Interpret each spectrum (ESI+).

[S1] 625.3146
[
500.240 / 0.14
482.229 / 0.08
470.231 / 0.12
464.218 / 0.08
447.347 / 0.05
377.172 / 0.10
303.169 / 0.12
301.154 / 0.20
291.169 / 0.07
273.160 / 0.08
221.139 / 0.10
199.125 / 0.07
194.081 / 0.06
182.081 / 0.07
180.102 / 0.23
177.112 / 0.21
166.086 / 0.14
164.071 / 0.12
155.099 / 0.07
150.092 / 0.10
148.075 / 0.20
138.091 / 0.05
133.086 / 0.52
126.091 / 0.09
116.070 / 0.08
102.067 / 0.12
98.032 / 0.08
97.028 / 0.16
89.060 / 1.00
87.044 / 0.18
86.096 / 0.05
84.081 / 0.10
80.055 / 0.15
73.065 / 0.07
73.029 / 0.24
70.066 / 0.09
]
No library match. No confident formula. Small ions: 150.092 C9H12NO+, 116.070 C5H10NO2+, 89.060 C4H9O2+, 87.044 C4H7O2+, 86.096 C5H12N+, 84.081 C5H10N+, 73.029 C3H5O2+, 70.066 C4H8N+. Commonly read as 89.060 (polyethylene glycol unit), though other structures fit. Retention time: 207 s.

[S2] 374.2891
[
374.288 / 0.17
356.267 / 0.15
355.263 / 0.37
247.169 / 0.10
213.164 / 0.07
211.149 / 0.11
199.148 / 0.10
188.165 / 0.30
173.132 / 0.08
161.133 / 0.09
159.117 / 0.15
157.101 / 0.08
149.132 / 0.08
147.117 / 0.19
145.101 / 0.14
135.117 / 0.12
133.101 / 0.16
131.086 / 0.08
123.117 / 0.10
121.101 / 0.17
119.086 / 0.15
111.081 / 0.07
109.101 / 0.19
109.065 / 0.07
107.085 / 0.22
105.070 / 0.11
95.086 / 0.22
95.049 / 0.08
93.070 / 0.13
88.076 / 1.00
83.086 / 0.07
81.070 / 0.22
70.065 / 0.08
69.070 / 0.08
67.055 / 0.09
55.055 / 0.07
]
Ion formula probably C20H40NO5+. This scan alone may not settle the call. Retention time: 205 s.
Peak assignments: m/z 55.055 C4H7+; m/z 67.055 C5H7+; m/z 69.070 C5H9+; m/z 70.065 C4H8N+; m/z 81.070 C6H9+; m/z 83.086 C6H11+; m/z 88.076 C4H10NO+; m/z 93.070 C7H9+; m/z 95.049 C6H7O+; m/z 95.086 C7H11+; m/z 105.070 C8H9+; m/z 107.085 C8H11+; m/z 109.065 C7H9O+; m/z 109.101 C8H13+; m/z 111.081 C7H11O+; m/z 119.086 C9H11+; m/z 123.117 C9H15+; m/z 131.086 C10H11+; m/z 135.117 C10H15+; m/z 145.101 C11H13+; m/z 147.117 C11H15+; m/z 149.132 C11H17+; m/z 157.101 C12H13+; m/z 159.117 C12H15+; m/z 161.133 C12H17+; m/z 173.132 C13H17+; m/z 188.165 C10H22NO2+; m/z 199.148 C15H19+; m/z 374.288 C20H40NO5+ (precursor)

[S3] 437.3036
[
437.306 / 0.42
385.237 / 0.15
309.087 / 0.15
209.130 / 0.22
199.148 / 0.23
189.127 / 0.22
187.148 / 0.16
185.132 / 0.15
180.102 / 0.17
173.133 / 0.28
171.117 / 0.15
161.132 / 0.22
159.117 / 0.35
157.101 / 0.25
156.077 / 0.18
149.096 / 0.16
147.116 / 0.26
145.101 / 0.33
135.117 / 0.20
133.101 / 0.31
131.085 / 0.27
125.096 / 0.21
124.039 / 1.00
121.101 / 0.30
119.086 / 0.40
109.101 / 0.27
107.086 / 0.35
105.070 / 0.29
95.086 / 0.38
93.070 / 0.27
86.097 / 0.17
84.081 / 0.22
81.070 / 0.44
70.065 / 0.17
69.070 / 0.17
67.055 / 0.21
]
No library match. No confident formula. Small ions: 173.133 C13H17+, 171.117 C13H15+, 161.132 C12H17+, 159.117 C12H15+, 157.101 C12H13+, 147.116 C11H15+, 145.101 C11H13+, 135.117 C10H15+, 131.085 C10H11+, 119.086 C9H11+, 109.101 C8H13+, 107.086 C8H11+, 105.070 C8H9+, 95.086 C7H11+, 93.070 C7H9+, 86.097 C5H12N+, 84.081 C5H10N+, 81.070 C6H9+, 70.065 C4H8N+, 69.070 C5H9+, 67.055 C5H7+. Commonly read as 86.097 (leucine or isoleucine immonium), 84.081 (lysine or pipecolate immonium), 70.065 (proline immonium), though other structures fit. Retention time: 205 s.

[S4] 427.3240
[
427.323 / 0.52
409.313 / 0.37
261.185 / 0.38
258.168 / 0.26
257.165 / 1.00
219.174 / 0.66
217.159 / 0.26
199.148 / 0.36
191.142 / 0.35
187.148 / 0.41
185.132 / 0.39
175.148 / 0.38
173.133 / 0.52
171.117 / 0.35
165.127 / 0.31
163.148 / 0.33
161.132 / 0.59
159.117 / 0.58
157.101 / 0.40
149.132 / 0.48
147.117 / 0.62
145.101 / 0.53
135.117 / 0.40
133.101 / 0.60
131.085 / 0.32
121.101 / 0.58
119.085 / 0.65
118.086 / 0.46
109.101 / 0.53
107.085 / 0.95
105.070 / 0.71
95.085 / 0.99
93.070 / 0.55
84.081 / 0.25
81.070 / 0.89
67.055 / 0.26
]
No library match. No confident formula. Losses from the precursor: H2O to 409.313. Small ions: 173.133 C13H17+, 163.148 C12H19+, 161.132 C12H17+, 159.117 C12H15+, 157.101 C12H13+, 149.132 C11H17+, 147.117 C11H15+, 145.101 C11H13+, 135.117 C10H15+, 131.085 C10H11+, 119.085 C9H11+, 118.086 C5H12NO2+, 109.101 C8H13+, 107.085 C8H11+, 105.070 C8H9+, 95.085 C7H11+, 93.070 C7H9+, 84.081 C5H10N+, 81.070 C6H9+, 67.055 C5H7+. Commonly read as 84.081 (lysine or pipecolate immonium), though other structures fit. Retention time: 204 s.

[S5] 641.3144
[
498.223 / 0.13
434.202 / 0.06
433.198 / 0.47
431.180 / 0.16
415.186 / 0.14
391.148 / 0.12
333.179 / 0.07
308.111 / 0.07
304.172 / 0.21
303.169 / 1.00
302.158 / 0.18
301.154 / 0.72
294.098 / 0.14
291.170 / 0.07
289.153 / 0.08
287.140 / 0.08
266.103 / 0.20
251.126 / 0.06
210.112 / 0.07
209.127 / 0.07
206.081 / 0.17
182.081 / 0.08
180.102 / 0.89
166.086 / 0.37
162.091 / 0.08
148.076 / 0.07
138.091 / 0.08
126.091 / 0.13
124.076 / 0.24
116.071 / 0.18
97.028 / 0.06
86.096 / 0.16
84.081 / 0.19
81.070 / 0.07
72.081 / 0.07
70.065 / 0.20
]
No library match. No confident formula. Small ions: 116.071 C5H10NO2+, 86.096 C5H12N+, 84.081 C5H10N+, 81.070 C6H9+, 72.081 C4H10N+, 70.065 C4H8N+. Commonly read as 86.096 (leucine or isoleucine immonium), 84.081 (lysine or pipecolate immonium), 70.065 (proline immonium), though other structures fit. Retention time: 206 s.

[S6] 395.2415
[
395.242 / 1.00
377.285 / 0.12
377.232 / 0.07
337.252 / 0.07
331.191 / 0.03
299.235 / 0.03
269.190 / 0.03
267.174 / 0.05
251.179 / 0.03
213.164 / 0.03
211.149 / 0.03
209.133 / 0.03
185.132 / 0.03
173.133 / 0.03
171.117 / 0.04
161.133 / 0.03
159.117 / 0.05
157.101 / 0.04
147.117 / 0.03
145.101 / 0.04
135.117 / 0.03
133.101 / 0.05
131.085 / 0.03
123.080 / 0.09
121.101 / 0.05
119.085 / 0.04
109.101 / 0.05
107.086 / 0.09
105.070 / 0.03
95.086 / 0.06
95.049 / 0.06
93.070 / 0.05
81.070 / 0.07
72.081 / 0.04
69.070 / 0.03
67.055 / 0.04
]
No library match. No confident formula. Losses from the precursor: H2O to 377.232. Small ions: 173.133 C13H17+, 161.133 C12H17+, 159.117 C12H15+, 157.101 C12H13+, 147.117 C11H15+, 145.101 C11H13+, 135.117 C10H15+, 131.085 C10H11+, 119.085 C9H11+, 109.101 C8H13+, 107.086 C8H11+, 105.070 C8H9+, 95.086 C7H11+, 93.070 C7H9+, 81.070 C6H9+, 72.081 C4H10N+, 69.070 C5H9+, 67.055 C5H7+. Retention time: 202 s.

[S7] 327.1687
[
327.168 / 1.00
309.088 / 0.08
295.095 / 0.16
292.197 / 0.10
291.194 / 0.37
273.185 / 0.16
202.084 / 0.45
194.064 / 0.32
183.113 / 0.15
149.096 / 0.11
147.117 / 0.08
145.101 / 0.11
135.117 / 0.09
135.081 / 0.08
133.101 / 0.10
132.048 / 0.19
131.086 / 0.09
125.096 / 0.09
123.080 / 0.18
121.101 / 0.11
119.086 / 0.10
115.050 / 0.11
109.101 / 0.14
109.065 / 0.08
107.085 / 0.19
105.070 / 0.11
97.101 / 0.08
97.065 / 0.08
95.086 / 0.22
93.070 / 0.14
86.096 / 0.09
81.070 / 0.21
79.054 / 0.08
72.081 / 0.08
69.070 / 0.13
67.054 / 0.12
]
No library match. No confident formula. Small ions: 147.117 C11H15+, 145.101 C11H13+, 135.117 C10H15+, 131.086 C10H11+, 119.086 C9H11+, 109.101 C8H13+, 107.085 C8H11+, 105.070 C8H9+, 97.101 C7H13+, 95.086 C7H11+, 93.070 C7H9+, 86.096 C5H12N+, 81.070 C6H9+, 79.054 C6H7+, 72.081 C4H10N+, 69.070 C5H9+, 67.054 C5H7+. Commonly read as 86.096 (leucine or isoleucine immonium), though other structures fit. Retention time: 202 s.

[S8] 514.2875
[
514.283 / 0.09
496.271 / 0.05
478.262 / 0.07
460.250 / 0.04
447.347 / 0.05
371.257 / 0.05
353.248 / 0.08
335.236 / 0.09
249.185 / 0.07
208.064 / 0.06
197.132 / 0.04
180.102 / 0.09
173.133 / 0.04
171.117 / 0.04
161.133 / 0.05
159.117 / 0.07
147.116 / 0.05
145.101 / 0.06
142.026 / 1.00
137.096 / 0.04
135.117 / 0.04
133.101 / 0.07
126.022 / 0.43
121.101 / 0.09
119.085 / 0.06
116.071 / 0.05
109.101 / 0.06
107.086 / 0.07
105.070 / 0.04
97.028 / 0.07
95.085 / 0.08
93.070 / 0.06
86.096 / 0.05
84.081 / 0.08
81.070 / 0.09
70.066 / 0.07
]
Ion C26H44NO7S+, likely [M+H]+ of C26H43NO7S; structure open. This scan alone may not settle the call. Retention time: 200 s.
Peak assignments: m/z 70.066 C4H8N+; m/z 81.070 C6H9+; m/z 84.081 C5H10N+; m/z 86.096 C5H12N+; m/z 93.070 C7H9+; m/z 95.085 C7H11+; m/z 97.028 C5H5O2+; m/z 105.070 C8H9+; m/z 107.086 C8H11+; m/z 109.101 C8H13+; m/z 116.071 C5H10NO2+; m/z 119.085 C9H11+; m/z 126.022 C2H8NO3S+; m/z 145.101 C11H13+; m/z 147.116 C11H15+; m/z 159.117 C12H15+; m/z 161.133 C12H17+; m/z 171.117 C13H15+; m/z 173.133 C13H17+; m/z 180.102 C10H14NO2+; m/z 197.132 C15H17+; m/z 208.064 C7H14NO4S+; m/z 249.185 C16H25O2+; m/z 335.236 C24H31O+; m/z 353.248 C24H33O2+; m/z 371.257 C24H35O3+; m/z 460.250 C26H38NO4S+; m/z 478.262 C26H40NO5S+; m/z 496.271 C26H42NO6S+; m/z 514.283 C26H44NO7S+ (precursor)
Ranked candidates for C26H43NO7S [M+H]+: 7-oxo-taurodeoxycholate, CC(CCC(=O)NCCS(=O)(=O)O)C1CCC2C3C(=O)CC4CC(O)CCC4(C)C3CC(O)C12C: 0.33; CC(CCC(=O)NCCS(=O)(=O)O)C1CCC23C4C(CC(O)C12C)C1(C)CCC(O)CC1CC43O: 0.03; something else: 0.64

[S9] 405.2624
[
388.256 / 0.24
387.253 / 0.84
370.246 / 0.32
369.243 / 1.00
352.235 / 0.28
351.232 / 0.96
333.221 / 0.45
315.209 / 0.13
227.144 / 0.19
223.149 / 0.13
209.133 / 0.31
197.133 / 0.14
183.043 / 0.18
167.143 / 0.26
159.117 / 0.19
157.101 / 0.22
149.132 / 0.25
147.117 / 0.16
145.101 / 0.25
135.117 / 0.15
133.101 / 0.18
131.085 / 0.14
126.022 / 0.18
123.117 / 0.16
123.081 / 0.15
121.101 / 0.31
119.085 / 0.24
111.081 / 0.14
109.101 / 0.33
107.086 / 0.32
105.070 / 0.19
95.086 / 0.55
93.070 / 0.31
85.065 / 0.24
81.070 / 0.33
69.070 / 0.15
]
Ion C24H37O5+, likely [M+H]+ of C24H36O5; structure open. Retention time: 206 s.
Peak assignments: m/z 69.070 C5H9+; m/z 81.070 C6H9+; m/z 85.065 C5H9O+; m/z 93.070 C7H9+; m/z 95.086 C7H11+; m/z 105.070 C8H9+; m/z 107.086 C8H11+; m/z 109.101 C8H13+; m/z 111.081 C7H11O+; m/z 119.085 C9H11+; m/z 123.081 C8H11O+; m/z 123.117 C9H15+; m/z 131.085 C10H11+; m/z 135.117 C10H15+; m/z 145.101 C11H13+; m/z 147.117 C11H15+; m/z 149.132 C11H17+; m/z 157.101 C12H13+; m/z 159.117 C12H15+; m/z 167.143 C11H19O+; m/z 183.043 C12H7O2+; m/z 197.133 C15H17+; m/z 209.133 C16H17+; m/z 227.144 C16H19O+; m/z 315.209 C24H27+; m/z 333.221 C24H29O+; m/z 351.232 C24H31O2+; m/z 369.243 C24H33O3+; m/z 387.253 C24H35O4+
Ranked candidates for C24H36O5 [M+H]+: 6,7-diketolithocholic acid, CC(CCC(=O)O)C1CCC2C3C(=O)C(=O)C4CC(O)CCC4(C)C3CCC12C: 0.05; 3alpha,12alpha-Dihydroxy-6-oxo-5beta-chol-7-en-24-oic Acid, CC(CCC(=O)O)C1CCC2C3=CC(=O)C4CC(O)CCC4(C)C3CC(O)C21C: 0.04; 2beta,3beta-Dihydroxy-6-oxo-5alpha-chol-7-en-24-oic acid, CC(CCC(=O)O)C1CCC2C3=CC(=O)C4CC(O)C(O)CC4(C)C3CCC21C: 0.03; something else: 0.88

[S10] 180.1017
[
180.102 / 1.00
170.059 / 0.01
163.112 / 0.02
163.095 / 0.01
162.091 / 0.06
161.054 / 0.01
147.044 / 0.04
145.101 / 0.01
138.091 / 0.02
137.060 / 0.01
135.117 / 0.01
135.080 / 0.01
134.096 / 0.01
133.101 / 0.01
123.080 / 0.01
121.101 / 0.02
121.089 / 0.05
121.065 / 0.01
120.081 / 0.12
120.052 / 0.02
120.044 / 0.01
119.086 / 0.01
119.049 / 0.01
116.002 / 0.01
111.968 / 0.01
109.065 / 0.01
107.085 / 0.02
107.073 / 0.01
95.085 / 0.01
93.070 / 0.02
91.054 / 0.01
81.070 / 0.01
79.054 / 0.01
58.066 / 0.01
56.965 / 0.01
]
Ion C10H14NO2+, likely [M+H]+ of C10H13NO2; structure open. Retention time: 200 s.
Peak assignments: m/z 58.066 C3H8N+; m/z 79.054 C6H7+; m/z 81.070 C6H9+; m/z 91.054 C7H7+; m/z 93.070 C7H9+; m/z 95.085 C7H11+; m/z 107.085 C8H11+; m/z 109.065 C7H9O+; m/z 119.049 C8H7O+; m/z 119.086 C9H11+; m/z 120.044 C7H6NO+; m/z 120.081 C8H10N+; m/z 121.065 C8H9O+; m/z 123.080 C8H11O+; m/z 134.096 C9H12N+; m/z 135.080 C9H11O+; m/z 137.060 C8H9O2+; m/z 138.091 C8H12NO+; m/z 162.091 C10H12NO+; m/z 180.102 C10H14NO2+ (precursor)

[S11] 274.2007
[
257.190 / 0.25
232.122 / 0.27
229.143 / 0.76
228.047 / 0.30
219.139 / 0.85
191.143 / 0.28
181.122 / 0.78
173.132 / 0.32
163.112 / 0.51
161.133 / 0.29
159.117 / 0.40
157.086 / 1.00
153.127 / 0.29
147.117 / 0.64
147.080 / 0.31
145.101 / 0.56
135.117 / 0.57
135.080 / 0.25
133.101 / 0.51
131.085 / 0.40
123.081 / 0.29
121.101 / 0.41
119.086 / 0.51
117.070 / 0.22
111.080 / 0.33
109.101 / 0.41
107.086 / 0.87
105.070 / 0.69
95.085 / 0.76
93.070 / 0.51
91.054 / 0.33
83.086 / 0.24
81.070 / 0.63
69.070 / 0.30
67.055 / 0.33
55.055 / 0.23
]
Ion C14H28NO4+, likely [M+NH4]+ of C14H24O4; structure open. Retention time: 208 s.
Peak assignments: m/z 55.055 C4H7+; m/z 67.055 C5H7+; m/z 69.070 C5H9+; m/z 81.070 C6H9+; m/z 83.086 C6H11+; m/z 91.054 C7H7+; m/z 93.070 C7H9+; m/z 95.085 C7H11+; m/z 105.070 C8H9+; m/z 107.086 C8H11+; m/z 109.101 C8H13+; m/z 111.080 C7H11O+; m/z 117.070 C9H9+; m/z 119.086 C9H11+; m/z 123.081 C8H11O+; m/z 131.085 C10H11+; m/z 135.080 C9H11O+; m/z 135.117 C10H15+; m/z 145.101 C11H13+; m/z 147.080 C10H11O+; m/z 147.117 C11H15+; m/z 153.127 C10H17O+; m/z 157.086 C8H13O3+; m/z 159.117 C12H15+; m/z 161.133 C12H17+; m/z 163.112 C11H15O+; m/z 173.132 C13H17+; m/z 181.122 C11H17O2+; m/z 191.143 C13H19O+; m/z 229.143 C12H21O4+

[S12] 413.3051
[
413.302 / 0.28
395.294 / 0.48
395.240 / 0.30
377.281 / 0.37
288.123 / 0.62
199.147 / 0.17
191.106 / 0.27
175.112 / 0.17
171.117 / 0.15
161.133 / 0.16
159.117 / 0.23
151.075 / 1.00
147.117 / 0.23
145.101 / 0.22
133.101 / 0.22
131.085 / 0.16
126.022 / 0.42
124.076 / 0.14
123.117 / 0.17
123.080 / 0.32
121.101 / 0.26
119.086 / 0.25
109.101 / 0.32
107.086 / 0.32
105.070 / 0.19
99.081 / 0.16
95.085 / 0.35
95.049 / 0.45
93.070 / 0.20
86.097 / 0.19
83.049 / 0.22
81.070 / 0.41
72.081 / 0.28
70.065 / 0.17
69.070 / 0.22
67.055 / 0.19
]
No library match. No confident formula. Losses from the precursor: H2O to 395.294. Small ions: 171.117 C13H15+, 161.133 C12H17+, 159.117 C12H15+, 147.117 C11H15+, 145.101 C11H13+, 131.085 C10H11+, 123.117 C9H15+, 119.086 C9H11+, 109.101 C8H13+, 107.086 C8H11+, 105.070 C8H9+, 95.085 C7H11+, 93.070 C7H9+, 86.097 C5H12N+, 81.070 C6H9+, 72.081 C4H10N+, 70.065 C4H8N+, 69.070 C5H9+, 67.055 C5H7+. Commonly read as 86.097 (leucine or isoleucine immonium), 70.065 (proline immonium), though other structures fit. Retention time: 204 s.

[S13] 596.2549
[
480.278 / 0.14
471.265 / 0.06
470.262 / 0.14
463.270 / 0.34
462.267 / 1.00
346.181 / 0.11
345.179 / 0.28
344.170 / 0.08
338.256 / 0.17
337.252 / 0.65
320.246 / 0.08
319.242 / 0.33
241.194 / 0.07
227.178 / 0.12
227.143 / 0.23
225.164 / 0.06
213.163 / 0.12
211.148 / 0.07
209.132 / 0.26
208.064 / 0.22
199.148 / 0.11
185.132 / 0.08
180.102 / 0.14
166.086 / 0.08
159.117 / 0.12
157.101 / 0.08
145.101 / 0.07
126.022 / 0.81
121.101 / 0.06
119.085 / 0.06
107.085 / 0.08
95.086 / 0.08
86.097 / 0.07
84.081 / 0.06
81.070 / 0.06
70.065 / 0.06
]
[M+H]+ of C26H45NO10S2; a weak lead is 3-Sulfocholyltaurine, CC(CCC(=O)NCCS(=O)(=O)O)C1CCC2C3C(O)CC4CC(OS(=O)(=O)O)CCC4(C)C3CC(O)C12C or something close to it. Retention time: 201 s.
Peak assignments: m/z 70.065 C4H8N+; m/z 81.070 C6H9+; m/z 84.081 C5H10N+; m/z 86.097 C5H12N+; m/z 95.086 C7H11+; m/z 107.085 C8H11+; m/z 119.085 C9H11+; m/z 126.022 C2H8NO3S+; m/z 145.101 C11H13+; m/z 157.101 C12H13+; m/z 159.117 C12H15+; m/z 166.086 C9H12NO2+; m/z 180.102 C10H14NO2+; m/z 185.132 C14H17+; m/z 199.148 C15H19+; m/z 208.064 C7H14NO4S+; m/z 209.132 C16H17+; m/z 211.148 C16H19+; m/z 213.163 C16H21+; m/z 225.164 C17H21+; m/z 227.143 C16H19O+; m/z 227.178 C17H23+; m/z 241.194 C18H25+; m/z 319.242 C24H31+; m/z 337.252 C24H33O+
Ranked candidates for C26H45NO10S2 [M+H]+: 3-Sulfocholyltaurine, CC(CCC(=O)NCCS(=O)(=O)O)C1CCC2C3C(O)CC4CC(OS(=O)(=O)O)CCC4(C)C3CC(O)C12C: 0.40; CC(CCC(=O)NCCS(=O)(=O)O)C1CCC2C3C(OS(=O)(=O)O)CC4CC(O)CCC4(C)C3CC(O)C12C: 0.13; CC(CCC(=O)NCCS(=O)(=O)O)C1CCC2C3C(OS(=O)(=O)O)C(O)C4CC(O)CCC4(C)C3CCC12C: 0.06; something else: 0.41

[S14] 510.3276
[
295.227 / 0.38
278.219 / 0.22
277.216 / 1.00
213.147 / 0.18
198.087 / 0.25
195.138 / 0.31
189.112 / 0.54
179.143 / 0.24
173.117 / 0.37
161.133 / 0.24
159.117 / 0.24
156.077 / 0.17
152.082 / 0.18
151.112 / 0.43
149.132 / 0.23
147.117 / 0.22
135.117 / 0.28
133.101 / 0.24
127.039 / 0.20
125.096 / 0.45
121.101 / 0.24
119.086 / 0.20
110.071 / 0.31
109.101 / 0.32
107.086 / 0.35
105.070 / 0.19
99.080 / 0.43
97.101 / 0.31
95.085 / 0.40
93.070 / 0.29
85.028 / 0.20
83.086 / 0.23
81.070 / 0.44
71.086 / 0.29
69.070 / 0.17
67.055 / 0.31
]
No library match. Tentative formulas, best first: C24H48NO10+, score 0.21; C28H48NO5S+, score 0.10. Small ions: 161.133 C12H17+, 159.117 C12H15+, 149.132 C11H17+, 147.117 C11H15+, 135.117 C10H15+, 119.086 C9H11+, 109.101 C8H13+, 107.086 C8H11+, 105.070 C8H9+, 97.101 C7H13+, 95.085 C7H11+, 93.070 C7H9+, 85.028 C4H5O2+, 83.086 C6H11+, 81.070 C6H9+, 71.086 C5H11+, 69.070 C5H9+, 67.055 C5H7+. Retention time: 206 s.

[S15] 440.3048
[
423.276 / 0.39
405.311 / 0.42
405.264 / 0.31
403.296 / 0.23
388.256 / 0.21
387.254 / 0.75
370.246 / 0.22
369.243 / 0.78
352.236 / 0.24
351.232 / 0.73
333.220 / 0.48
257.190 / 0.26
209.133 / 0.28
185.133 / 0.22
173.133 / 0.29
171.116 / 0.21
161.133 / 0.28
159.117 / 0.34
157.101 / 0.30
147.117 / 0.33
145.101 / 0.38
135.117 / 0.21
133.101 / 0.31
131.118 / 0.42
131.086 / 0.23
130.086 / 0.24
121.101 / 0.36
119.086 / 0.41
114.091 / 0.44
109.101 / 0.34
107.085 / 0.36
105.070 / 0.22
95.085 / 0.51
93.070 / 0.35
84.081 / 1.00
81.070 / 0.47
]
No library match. No confident formula. Losses from the precursor: NH3 to 423.276. Small ions: 173.133 C13H17+, 161.133 C12H17+, 159.117 C12H15+, 157.101 C12H13+, 147.117 C11H15+, 145.101 C11H13+, 135.117 C10H15+, 131.086 C10H11+, 119.086 C9H11+, 109.101 C8H13+, 107.085 C8H11+, 105.070 C8H9+, 95.085 C7H11+, 93.070 C7H9+, 84.081 C5H10N+, 81.070 C6H9+. Commonly read as 84.081 (lysine or pipecolate immonium), though other structures fit. Retention time: 207 s.

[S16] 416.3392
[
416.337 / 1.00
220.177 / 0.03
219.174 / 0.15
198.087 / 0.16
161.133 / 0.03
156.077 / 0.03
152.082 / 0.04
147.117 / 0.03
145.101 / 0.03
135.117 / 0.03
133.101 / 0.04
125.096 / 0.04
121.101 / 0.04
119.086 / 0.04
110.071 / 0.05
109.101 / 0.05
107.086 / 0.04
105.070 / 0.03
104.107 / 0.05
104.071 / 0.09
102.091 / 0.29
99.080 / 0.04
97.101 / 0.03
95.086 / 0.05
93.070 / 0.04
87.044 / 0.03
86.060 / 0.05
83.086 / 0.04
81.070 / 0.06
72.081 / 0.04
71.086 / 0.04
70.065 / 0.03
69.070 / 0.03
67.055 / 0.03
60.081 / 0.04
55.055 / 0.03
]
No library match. Tentative formulas, best first: C23H46NO5+, score 0.43. Small ions: 161.133 C12H17+, 147.117 C11H15+, 145.101 C11H13+, 135.117 C10H15+, 119.086 C9H11+, 109.101 C8H13+, 107.086 C8H11+, 105.070 C8H9+, 104.107 C5H14NO+, 104.071 C4H10NO2+, 97.101 C7H13+, 95.086 C7H11+, 93.070 C7H9+, 87.044 C4H7O2+, 86.060 C4H8NO+, 83.086 C6H11+, 81.070 C6H9+, 72.081 C4H10N+, 71.086 C5H11+, 70.065 C4H8N+, 69.070 C5H9+, 67.055 C5H7+, 60.081 C3H10N+, 55.055 C4H7+. Commonly read as 104.107 (choline), though other structures fit. Retention time: 206 s.

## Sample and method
Organism: Mus musculus
Acquired on: Q Exactive
Preparation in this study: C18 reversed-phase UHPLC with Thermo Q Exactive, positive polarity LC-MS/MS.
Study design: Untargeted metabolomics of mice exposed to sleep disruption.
Treatment: sleep disruption (group not specified)
Strain: C57BL/6N
Method: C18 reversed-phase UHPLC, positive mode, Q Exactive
Title: ONR MouseStudy
